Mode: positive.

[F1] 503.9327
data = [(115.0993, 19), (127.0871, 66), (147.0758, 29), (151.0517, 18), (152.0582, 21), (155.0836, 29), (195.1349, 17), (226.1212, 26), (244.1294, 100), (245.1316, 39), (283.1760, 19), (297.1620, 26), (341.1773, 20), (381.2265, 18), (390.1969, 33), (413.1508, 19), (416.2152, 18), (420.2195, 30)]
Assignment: Fragments with one fitting formula: 147.0758 C5H11N2O3+, 127.0871 C6H11N2O+. Formula: undetermined. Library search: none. Observed at 2.7 min.

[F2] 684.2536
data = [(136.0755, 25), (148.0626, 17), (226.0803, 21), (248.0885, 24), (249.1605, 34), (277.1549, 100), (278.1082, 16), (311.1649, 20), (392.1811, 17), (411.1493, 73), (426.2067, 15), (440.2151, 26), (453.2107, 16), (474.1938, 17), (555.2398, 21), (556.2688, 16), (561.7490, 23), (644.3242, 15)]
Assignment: Ion formula probably C29H42N5O12S+. (p = 0.54). Observed at 3.2 min.
Annotated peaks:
  556.2688 C26H42N3O8S+
  277.1549 C15H21N2O3+
  249.1605 C14H21N2O2+
  248.0885 C8H14N3O6+
  148.0626 C6H6N5+
  136.0755 C8H10NO+

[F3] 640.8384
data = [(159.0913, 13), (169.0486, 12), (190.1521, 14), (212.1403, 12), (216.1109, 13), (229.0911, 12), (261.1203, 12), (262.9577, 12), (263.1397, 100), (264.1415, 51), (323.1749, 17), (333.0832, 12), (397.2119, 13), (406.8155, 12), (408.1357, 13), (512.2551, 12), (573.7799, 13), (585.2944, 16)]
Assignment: Fragments with one fitting formula: 159.0913 C10H11N2+. Formula: undetermined. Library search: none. Observed at 4.1 min.

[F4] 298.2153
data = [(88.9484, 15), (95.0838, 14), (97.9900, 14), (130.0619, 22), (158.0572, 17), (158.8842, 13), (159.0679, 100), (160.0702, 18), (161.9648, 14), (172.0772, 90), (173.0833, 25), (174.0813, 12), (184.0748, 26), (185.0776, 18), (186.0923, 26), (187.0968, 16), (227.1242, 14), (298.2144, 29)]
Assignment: Tentatively CCCCCCCCC=CCc1cc(=O)c2ccccc2[nH]1 or a related isomer (C20H27NO, [M+H]+). Observed at 6.6 min.

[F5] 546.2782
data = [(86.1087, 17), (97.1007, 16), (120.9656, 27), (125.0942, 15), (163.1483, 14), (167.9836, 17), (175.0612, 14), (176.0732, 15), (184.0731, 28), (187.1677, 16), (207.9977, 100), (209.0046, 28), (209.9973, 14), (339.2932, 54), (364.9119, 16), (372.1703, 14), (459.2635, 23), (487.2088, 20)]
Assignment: A weak lead: LPS 18:1, C24H46NO9P, [M+Na]+. This scan alone may not settle the call. (p = 0.57). Observed at 6.7 min.
Annotated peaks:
  487.2088 C21H37NaO9P+ loss of C3H9N
  207.9977 C3H8NNaO6P+
  175.0612 C7H11O5+
  163.1483 C12H19+
  125.0942 C6H14NaO+
  97.1007 C7H13+

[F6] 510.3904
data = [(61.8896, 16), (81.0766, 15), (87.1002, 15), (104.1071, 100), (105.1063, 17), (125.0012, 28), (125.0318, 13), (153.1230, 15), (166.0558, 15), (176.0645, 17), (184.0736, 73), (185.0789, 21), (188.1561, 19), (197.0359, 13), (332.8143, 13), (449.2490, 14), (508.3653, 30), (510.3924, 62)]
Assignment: Ion formula C26H57NO6P+; adduct and structure open. Observed at 7.7 min.

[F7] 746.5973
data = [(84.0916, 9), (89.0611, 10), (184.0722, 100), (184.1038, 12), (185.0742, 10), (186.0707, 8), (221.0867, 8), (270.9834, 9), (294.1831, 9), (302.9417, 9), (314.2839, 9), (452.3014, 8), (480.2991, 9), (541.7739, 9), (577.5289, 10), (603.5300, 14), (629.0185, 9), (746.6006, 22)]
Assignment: Formula: undetermined. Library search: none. Observed at 7.7 min.

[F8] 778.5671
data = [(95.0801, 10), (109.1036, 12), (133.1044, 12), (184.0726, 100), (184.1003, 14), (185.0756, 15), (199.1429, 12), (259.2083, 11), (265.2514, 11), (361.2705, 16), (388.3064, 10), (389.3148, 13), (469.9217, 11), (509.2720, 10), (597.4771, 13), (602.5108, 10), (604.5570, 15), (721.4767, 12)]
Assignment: Formula: undetermined. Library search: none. Observed at 8.3 min.

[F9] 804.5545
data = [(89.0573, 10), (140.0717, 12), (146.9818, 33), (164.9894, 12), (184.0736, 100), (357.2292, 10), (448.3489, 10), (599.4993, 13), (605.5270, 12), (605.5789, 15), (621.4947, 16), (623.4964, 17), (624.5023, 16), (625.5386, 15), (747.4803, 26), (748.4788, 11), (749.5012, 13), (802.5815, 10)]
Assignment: Ion formula probably C46H79NO8P+. (p = 0.74). Observed at 9.1 min.
Annotated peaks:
  749.5012 C42H72NO8P+•
  747.4803 C42H70NO8P+•
  140.0717 C7H10NO2+

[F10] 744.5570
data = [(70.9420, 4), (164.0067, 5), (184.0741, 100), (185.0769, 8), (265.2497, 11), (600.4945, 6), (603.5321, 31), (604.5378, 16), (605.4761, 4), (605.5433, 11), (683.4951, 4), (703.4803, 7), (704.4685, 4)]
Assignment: Ion formula probably C41H79NO8P+. Likely class: Glycerophospholipids. (p = 0.77). Observed at 9.4 min.
Annotated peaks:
  603.5321 C39H71O4+

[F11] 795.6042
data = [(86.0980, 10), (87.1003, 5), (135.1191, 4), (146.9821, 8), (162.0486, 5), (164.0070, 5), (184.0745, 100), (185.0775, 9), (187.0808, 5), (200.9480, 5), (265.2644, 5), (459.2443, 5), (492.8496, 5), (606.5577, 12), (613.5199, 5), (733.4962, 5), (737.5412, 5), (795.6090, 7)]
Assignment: A weak lead: SM 40:5;O3, C45H83N2O7P, [M+H]+. (p = 0.57). Observed at 10.0 min.
Annotated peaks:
  795.6090 C45H84N2O7P+ (precursor)
  265.2644 C17H33N2+

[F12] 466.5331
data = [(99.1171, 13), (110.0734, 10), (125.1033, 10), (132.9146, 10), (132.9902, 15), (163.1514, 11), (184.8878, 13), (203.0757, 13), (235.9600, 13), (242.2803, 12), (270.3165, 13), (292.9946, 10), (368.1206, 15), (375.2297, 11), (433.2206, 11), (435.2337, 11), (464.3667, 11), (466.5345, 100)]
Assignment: Ion formula probably C32H68N+. Much of the strong signal is not assigned to this ion. Observed at 10.0 min.

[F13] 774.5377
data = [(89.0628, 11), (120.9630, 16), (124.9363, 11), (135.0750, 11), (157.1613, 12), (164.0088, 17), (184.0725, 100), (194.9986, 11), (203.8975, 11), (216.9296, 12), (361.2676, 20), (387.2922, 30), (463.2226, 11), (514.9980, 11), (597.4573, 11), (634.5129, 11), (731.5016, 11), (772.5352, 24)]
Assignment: Ion formula probably C45H77NO7P+. This scan alone may not settle the call. (p = 0.80). Observed at 10.3 min.
Annotated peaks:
  731.5016 C43H72O7P+ loss of C2H5N
  463.2226 C25H36O6P+

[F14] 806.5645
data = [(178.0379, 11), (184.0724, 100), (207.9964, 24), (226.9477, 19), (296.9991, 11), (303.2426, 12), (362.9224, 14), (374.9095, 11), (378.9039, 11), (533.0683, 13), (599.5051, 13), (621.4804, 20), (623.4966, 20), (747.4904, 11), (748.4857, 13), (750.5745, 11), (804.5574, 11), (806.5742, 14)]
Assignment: A weak lead: PC 38:6, C46H80NO8P, [M+H]+. (p = 0.57). Observed at 13.3 min.
Annotated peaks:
  806.5742 C46H81NO8P+ (precursor)
  750.5745 C44H81NO6P+ loss of C2O2
  748.4857 C42H71NO8P+ loss of C4H10
  747.4904 C43H72O8P+ loss of C3H9N
  599.5051 C39H67O4+

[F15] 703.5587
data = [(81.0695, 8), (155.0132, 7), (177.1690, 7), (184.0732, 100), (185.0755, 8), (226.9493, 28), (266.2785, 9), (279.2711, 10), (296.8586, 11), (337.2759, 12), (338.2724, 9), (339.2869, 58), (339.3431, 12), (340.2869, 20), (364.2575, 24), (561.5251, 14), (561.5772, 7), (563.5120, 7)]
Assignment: Fragments with one fitting formula: 81.0695 C6H9+. Formula: undetermined. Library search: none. Observed at 13.3 min.

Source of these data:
Organism or sample type: Homo sapiens
Mass spectrometer: maXis
This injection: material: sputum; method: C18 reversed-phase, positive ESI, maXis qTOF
Project: Cross Sectional CF Sputum Samples
Accession: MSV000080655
